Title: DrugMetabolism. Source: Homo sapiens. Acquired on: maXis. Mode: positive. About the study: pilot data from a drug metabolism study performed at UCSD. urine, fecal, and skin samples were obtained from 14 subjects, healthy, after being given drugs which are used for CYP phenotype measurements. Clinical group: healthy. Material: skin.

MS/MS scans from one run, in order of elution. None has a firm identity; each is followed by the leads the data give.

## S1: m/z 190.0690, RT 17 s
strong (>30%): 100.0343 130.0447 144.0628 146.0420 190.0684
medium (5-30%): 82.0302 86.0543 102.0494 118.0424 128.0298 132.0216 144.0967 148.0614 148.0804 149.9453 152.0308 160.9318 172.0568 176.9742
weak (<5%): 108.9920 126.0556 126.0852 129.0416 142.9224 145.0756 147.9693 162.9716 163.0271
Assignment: Ion formula probably C7H12NO5+. This scan alone may not settle the call.

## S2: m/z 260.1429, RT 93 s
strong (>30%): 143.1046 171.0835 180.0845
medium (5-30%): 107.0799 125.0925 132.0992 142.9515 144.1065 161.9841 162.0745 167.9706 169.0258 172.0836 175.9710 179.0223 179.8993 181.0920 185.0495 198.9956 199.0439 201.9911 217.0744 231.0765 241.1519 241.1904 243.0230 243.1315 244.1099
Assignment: Small ions: 107.0799 C3H11N2O2+. Candidate ion formulas, none certain: C11H22N3O2S+ (41% of fragment height).

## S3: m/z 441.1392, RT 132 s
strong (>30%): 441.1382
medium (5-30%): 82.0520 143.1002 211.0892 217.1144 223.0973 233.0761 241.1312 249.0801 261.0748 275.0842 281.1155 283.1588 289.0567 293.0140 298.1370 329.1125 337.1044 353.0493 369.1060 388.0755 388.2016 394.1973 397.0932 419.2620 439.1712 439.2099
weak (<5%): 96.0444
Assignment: Losses from the precursor: C6H12O6 to 261.0748. Candidate ion formulas, none certain: C24H26ClN2O2S+ (75% of fragment height).
